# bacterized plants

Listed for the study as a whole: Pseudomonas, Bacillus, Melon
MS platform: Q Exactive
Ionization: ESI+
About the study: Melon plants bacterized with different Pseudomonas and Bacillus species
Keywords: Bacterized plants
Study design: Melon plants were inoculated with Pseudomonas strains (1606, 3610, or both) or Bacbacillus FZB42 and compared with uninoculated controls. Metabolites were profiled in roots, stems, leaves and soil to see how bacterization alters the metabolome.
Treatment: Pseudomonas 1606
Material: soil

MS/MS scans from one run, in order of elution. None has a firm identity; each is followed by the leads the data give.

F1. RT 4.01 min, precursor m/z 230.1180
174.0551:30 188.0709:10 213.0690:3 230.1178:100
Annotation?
Likely formula C14H15NO2 ([M+H]+, ion C14H16NO2+). Confidence 0.85.
Fragment ions: 230.1178 = precursor | 188.0709 = C11H10NO2+ | 174.0551 = C10H8NO2+

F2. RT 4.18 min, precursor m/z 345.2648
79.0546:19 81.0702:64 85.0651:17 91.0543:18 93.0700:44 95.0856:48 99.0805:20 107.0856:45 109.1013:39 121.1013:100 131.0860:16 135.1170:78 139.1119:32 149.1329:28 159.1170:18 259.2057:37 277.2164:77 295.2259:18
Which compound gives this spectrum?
A weak lead: FA 18:1;O3 methyl ester, C19H36O5, [M+H]+. Confidence 0.52.
Fragment ions: 295.2259 = C18H31O3+ | 277.2164 = C18H29O2+ | 259.2057 = C18H27O+ | 159.1170 = C12H15+ | 149.1329 = C11H17+ | 139.1119 = C9H15O+ | 135.1170 = C10H15+ | 131.0860 = C10H11+ | 121.1013 = C9H13+ | 109.1013 = C8H13+ | 107.0856 = C8H11+ | 99.0805 = C6H11O+ | 95.0856 = C7H11+ | 93.0700 = C7H9+ | 91.0543 = C7H7+ | 85.0651 = C5H9O+ | 81.0702 = C6H9+ | 79.0546 = C6H7+

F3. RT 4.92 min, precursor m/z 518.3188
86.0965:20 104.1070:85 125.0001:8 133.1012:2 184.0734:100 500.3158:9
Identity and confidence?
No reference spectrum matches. No formula scored well. Low-mass fragments fit 104.1070 C5H14NO+, 86.0965 C5H12N+. Possible markers: 104.1070 (choline).

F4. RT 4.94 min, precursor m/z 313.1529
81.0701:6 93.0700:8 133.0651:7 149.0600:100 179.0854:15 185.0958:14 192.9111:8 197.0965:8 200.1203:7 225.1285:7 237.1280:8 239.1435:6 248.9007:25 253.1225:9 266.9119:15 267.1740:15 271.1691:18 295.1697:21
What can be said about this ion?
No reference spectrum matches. No formula scored well. Low-mass fragments fit 93.0700 C7H9+, 81.0701 C6H9+.

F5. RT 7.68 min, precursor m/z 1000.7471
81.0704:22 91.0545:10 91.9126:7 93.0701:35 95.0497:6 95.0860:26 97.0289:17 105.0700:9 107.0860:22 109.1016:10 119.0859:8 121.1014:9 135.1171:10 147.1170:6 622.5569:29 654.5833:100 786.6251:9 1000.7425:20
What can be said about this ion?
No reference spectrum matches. No formula scored well. Low-mass fragments fit 147.1170 C11H15+, 135.1171 C10H15+, 121.1014 C9H13+, 119.0859 C9H11+, 109.1016 C8H13+, 107.0860 C8H11+, 105.0700 C8H9+, 97.0289 C5H5O2+, 95.0860 C7H11+, 95.0497 C6H7O+, 93.0701 C7H9+, 91.0545 C7H7+, 81.0704 C6H9+.
